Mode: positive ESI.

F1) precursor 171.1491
pic 55.0551 intensité 590 C4H7+ (loss of C5H12N2O), pic 69.0706 intensité 298 C5H9+ (loss of C4H10N2O), pic 72.0451 intensité 957 C3H6NO+ (loss of C6H13N), pic 83.0861 intensité 509 C6H11+ (loss of C3H8N2O), pic 89.0715 intensité 891 C3H9N2O+ (loss of C6H10), pic 97.1016 intensité 175 C7H13+ (loss of C2H6N2O), pic 100.1125 intensité 386 C6H14N+ (loss of C3H5NO), pic 130.9667 intensité 214, pic 148.9769 intensité 330, pic 171.1493 intensité 999 precursor
Call: Ion C9H19N2O+, likely [M+H]+ of C9H18N2O; structure open. Retention 232 s. Energy setting: 40.

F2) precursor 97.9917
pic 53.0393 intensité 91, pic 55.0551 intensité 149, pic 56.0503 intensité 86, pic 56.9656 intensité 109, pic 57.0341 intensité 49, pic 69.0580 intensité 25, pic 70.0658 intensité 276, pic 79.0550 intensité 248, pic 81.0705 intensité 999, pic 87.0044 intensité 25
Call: No formula scored well. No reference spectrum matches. The spectrum may be mixed. Retention 238 s. Energy setting: 40.

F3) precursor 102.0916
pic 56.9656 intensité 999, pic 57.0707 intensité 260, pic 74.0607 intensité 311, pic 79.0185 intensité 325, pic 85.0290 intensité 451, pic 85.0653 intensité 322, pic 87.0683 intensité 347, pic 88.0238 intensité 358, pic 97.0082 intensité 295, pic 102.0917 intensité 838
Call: Best ion formula, uncertain: C5H12NO+. The spectrum may be mixed. Retention 239 s. Energy setting: 40.

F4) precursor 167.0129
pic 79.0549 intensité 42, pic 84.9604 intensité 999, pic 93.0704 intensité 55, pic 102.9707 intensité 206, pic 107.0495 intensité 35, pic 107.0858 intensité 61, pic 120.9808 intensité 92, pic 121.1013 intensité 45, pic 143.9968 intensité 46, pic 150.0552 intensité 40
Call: Reads as inorganic or metal-containing ion. Retention 242 s. Energy setting: 40.

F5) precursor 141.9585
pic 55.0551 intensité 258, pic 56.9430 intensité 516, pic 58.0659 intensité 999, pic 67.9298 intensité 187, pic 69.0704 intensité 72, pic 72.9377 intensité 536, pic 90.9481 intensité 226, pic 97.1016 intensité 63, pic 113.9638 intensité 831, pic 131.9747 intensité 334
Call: Reads as inorganic or metal-containing ion. The spectrum may be mixed. Retention 246 s. Energy setting: 40.

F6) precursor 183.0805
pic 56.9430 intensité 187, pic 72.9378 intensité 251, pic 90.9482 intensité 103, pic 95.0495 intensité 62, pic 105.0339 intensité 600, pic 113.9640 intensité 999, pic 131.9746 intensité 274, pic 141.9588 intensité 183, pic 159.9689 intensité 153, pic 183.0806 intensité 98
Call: Best ion formula, uncertain: C13H11O+. Some main peaks are unassigned, so the spectrum may be mixed. The spectrum may be mixed. Retention 247 s. Energy setting: 40.

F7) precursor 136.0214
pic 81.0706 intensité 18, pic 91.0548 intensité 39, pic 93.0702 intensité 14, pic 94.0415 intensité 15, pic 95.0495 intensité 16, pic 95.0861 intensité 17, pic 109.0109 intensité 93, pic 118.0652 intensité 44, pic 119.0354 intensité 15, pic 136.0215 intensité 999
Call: Composition C7H6NS+; not identified further. Retention 247 s. Energy setting: 40.

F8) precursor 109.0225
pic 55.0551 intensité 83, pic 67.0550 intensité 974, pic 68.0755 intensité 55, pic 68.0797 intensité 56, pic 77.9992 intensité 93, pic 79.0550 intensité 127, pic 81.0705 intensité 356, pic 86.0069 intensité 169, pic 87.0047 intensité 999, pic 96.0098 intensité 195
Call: No formula scored well. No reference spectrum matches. The spectrum may be mixed. Retention 254 s. Energy setting: 40.

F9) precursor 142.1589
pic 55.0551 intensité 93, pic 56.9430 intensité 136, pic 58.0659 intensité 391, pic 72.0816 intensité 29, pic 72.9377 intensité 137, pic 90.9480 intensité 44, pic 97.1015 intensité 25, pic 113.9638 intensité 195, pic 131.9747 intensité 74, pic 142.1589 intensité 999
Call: Composition C9H20N+; not identified further. Retention 255 s. Energy setting: 40.

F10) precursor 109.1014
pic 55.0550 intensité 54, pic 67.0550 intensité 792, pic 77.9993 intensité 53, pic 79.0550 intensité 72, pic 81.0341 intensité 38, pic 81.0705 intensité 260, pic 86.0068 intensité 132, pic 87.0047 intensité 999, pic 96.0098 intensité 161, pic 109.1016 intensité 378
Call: Composition C8H13+; not identified further. The spectrum may be mixed. Retention 257 s. Energy setting: 40.

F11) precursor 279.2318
pic 67.0551 intensité 564 C5H7+, pic 69.0706 intensité 236 C5H9+, pic 79.0549 intensité 171 C6H7+, pic 81.0704 intensité 670 C6H9+ (loss of C12H22O2), pic 93.0703 intensité 241 C7H9+ (loss of C11H22O2), pic 95.0860 intensité 609 C7H11+ (loss of C11H20O2), pic 109.1015 intensité 272 C8H13+ (loss of C10H18O2), pic 149.0233 intensité 999, pic 261.2210 intensité 191, pic 279.2317 intensité 727 precursor
Call: Composition C18H31O2+; not identified further. Likely class: Fatty Acyls. Retention 258 s. Energy setting: 40.

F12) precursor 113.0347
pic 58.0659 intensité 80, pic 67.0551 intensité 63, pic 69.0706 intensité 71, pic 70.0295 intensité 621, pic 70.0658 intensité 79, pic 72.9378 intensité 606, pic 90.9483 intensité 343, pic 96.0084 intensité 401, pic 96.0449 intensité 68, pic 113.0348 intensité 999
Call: Ion C4H5N2O2+, likely [M+H]+ of C4H4N2O2; structure open. Retention 260 s. Energy setting: 40.

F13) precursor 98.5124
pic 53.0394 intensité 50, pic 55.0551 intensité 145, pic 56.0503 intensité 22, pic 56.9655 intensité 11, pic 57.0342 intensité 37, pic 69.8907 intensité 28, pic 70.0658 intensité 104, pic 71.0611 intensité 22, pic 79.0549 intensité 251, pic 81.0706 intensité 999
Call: No formula scored well. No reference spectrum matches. The spectrum may be mixed. Retention 262 s. Energy setting: 40.

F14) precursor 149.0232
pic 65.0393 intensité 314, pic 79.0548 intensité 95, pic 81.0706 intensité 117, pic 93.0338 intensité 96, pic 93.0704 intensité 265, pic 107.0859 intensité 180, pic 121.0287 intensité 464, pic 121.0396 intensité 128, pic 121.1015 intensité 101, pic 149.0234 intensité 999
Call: Composition C8H5O3+; not identified further. May be an in-source fragment. The spectrum may be mixed. Retention 267 s. Energy setting: 40.

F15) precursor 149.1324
pic 65.0393 intensité 671 C5H5+ (loss of C6H12), pic 79.0548 intensité 288 C6H7+ (loss of C5H10), pic 81.0706 intensité 318 C6H9+ (loss of C5H8), pic 93.0338 intensité 198, pic 93.0704 intensité 678 C7H9+ (loss of C4H8), pic 107.0859 intensité 437 C8H11+ (loss of C3H6), pic 121.0287 intensité 999, pic 121.0399 intensité 259, pic 121.1014 intensité 247 C9H13+ (loss of C2H4), pic 149.1323 intensité 370 precursor
Call: Composition C11H17+; not identified further. May be an in-source fragment. The spectrum may be mixed. Retention 267 s. Energy setting: 40.

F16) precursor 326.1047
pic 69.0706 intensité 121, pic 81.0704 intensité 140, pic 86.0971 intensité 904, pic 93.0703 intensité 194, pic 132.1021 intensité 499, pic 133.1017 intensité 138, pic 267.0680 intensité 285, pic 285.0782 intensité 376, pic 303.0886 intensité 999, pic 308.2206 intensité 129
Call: Small ions: 133.1017 C10H13+, 132.1021 C6H14NO2+, 93.0703 C7H9+, 86.0971 C5H12N+, 81.0704 C6H9+, 69.0706 C5H9+. No formula scored well. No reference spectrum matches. Retention 271 s. Energy setting: 40.

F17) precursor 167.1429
pic 55.0551 intensité 340 C4H7+ (loss of C7H12O), pic 69.0705 intensité 558 C5H9+ (loss of C6H10O), pic 81.0706 intensité 353 C6H9+ (loss of C5H10O), pic 83.0862 intensité 460 C6H11+ (loss of C5H8O), pic 84.9602 intensité 999, pic 93.0704 intensité 382 C7H9+ (loss of C4H10O), pic 95.0861 intensité 285 C7H11+ (loss of C4H8O), pic 107.0860 intensité 414 C8H11+ (loss of C3H8O), pic 149.1323 intensité 566 C11H17+ (loss of H2O), pic 167.1432 intensité 524 precursor
Call: Composition C11H19O+; not identified further. Retention 273 s. Energy setting: 40.

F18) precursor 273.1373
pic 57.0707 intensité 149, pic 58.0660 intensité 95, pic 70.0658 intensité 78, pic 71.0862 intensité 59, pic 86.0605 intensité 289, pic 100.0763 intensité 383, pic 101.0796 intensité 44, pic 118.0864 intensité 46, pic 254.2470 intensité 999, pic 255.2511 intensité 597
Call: Small ions: 100.0763 C5H10NO+, 86.0605 C4H8NO+, 71.0862 C5H11+, 70.0658 C4H8N+, 58.0660 C3H8N+, 57.0707 C4H9+. No formula scored well. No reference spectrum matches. The spectrum may be mixed. Retention 288 s. Energy setting: 40.

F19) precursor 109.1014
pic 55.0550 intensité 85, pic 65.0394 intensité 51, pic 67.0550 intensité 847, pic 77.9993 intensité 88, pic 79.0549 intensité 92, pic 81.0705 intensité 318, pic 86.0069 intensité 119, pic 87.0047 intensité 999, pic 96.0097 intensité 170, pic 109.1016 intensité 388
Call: Composition C8H13+; not identified further. The spectrum may be mixed. Retention 288 s. Energy setting: 40.

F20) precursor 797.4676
pic 85.0290 intensité 450 C4H5O2+, pic 95.0133 intensité 332 C5H3O2+, pic 95.0859 intensité 635 C7H11+, pic 107.0861 intensité 381 C8H11+, pic 109.1014 intensité 450 C8H13+, pic 119.0857 intensité 324 C9H11+, pic 121.1013 intensité 312 C9H13+, pic 141.0184 intensité 999 C6H5O4+, pic 423.3623 intensité 653 C30H47O+, pic 441.3726 intensité 578 C30H49O2+
Call: Tentatively Soyasaponin III, CC1(C)CC(O)C2(C)CCC3(C)C(=CCC4C5(C)CCC(OC6OC(C(=O)O)C(O)C(O)C6OC6OC(CO)C(O)C(O)C6O)C(C)(CO)C5CCC43C)C2C1 or a related isomer (C42H68O14, [M+H]+). Retention 292 s. Energy setting: 40.
Structure candidates for C42H68O14 [M+H]+, most likely first: Soyasaponin III, CC1(C)CC(O)C2(C)CCC3(C)C(=CCC4C5(C)CCC(OC6OC(C(=O)O)C(O)C(O)C6OC6OC(CO)C(O)C(O)C6O)C(C)(CO)C5CCC43C)C2C1 (0.29); other (0.71)

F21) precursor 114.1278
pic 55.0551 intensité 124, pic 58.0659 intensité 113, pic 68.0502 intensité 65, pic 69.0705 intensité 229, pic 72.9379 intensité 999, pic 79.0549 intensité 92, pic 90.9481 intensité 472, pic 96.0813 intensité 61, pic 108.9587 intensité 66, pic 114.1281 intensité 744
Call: Best ion formula, uncertain: C7H16N+. The spectrum may be mixed. Retention 295 s. Energy setting: 40.

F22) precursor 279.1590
pic 57.0707 intensité 99 C4H9+, pic 67.0551 intensité 261 C5H7+, pic 69.0706 intensité 54 C5H9+, pic 81.0705 intensité 281 C6H9+ (loss of C10H14O4), pic 93.0703 intensité 58 C7H9+ (loss of C9H14O4), pic 95.0860 intensité 261 C7H11+ (loss of C9H12O4), pic 109.1015 intensité 101 C8H13+ (loss of C8H10O4), pic 149.0234 intensité 999 C8H5O3+ (loss of C8H18O), pic 201.0463 intensité 59, pic 219.0573 intensité 518
Call: Tentatively Dibutyl phthalate, CCCCOC(=O)c1ccccc1C(=O)OCCCC or a related isomer (C16H22O4, [M+H]+). The spectrum may be mixed. Retention 295 s. Energy setting: 40.
Structure candidates for C16H22O4 [M+H]+, most likely first: Dibutyl phthalate, CCCCOC(=O)c1ccccc1C(=O)OCCCC (0.65); Diisobutyl phthalate, CC(C)COC(=O)c1ccccc1C(=O)OCC(C)C (0.06); other (0.29)

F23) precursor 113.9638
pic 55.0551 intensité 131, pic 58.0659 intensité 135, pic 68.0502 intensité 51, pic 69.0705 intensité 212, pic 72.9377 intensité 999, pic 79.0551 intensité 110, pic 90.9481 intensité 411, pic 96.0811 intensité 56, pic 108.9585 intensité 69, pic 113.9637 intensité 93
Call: Likely iron adduct ion: FeC2H4NO+. The spectrum may be mixed. Retention 296 s. Energy setting: 40.

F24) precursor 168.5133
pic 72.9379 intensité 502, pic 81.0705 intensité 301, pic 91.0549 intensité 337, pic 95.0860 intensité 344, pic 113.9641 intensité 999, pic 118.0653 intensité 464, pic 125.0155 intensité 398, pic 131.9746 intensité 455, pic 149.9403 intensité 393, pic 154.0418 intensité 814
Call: No formula scored well. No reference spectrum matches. Retention 304 s. Energy setting: 40.

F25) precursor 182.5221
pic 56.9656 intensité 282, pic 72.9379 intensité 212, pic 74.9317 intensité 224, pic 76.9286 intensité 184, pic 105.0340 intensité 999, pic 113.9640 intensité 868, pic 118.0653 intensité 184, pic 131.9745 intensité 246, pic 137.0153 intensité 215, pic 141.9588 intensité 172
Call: No formula scored well. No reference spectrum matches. The spectrum may be mixed. Retention 304 s. Energy setting: 40.

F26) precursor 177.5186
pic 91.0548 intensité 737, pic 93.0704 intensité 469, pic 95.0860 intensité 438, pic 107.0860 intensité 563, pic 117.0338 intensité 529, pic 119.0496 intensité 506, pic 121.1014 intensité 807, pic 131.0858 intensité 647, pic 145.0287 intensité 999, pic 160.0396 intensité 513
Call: No formula scored well. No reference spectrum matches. Retention 305 s. Energy setting: 40.

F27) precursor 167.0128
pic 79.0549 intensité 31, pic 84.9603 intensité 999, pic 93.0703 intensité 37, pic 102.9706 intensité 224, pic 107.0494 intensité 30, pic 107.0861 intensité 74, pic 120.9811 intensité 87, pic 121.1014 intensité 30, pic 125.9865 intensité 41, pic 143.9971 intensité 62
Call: Reads as inorganic or metal-containing ion. Retention 311 s. Energy setting: 40.

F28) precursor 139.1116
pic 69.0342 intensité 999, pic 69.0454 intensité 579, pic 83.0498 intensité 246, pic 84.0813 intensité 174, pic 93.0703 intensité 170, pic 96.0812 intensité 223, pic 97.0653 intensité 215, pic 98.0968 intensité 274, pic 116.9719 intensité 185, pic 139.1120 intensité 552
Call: Small ions: 98.0968 C6H12N+, 97.0653 C6H9O+, 96.0812 C6H10N+, 93.0703 C7H9+, 84.0813 C5H10N+, 83.0498 C5H7O+, 69.0454 C3H5N2+, 69.0342 C4H5O+. No formula scored well. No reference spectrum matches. The spectrum may be mixed. Retention 311 s. Energy setting: 40.

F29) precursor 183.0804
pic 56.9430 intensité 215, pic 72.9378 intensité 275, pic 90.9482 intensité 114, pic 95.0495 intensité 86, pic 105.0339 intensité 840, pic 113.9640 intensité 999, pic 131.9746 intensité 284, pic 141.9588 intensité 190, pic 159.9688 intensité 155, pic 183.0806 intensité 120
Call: Best ion formula, uncertain: C13H11O+. Some main peaks are unassigned, so the spectrum may be mixed. The spectrum may be mixed. Retention 312 s. Energy setting: 40.

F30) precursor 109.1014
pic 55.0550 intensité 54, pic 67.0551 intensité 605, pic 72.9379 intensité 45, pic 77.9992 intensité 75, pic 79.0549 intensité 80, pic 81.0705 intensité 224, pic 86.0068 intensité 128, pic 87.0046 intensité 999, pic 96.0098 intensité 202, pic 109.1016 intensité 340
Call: Composition C8H13+; not identified further. Some main peaks are unassigned, so the spectrum may be mixed. The spectrum may be mixed. Retention 316 s. Energy setting: 40.

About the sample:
Organism or sample type: Mus musculus
Instrument: ABI Sciex 5600 TripleTOF
This injection: treatment: ovariectomy plus saline injection; material: Feces; chromatography: Reversed phase; ACQUITY UPLC BEH C18 (100 x 2.1mm,1.7um); sample source: feces
Study: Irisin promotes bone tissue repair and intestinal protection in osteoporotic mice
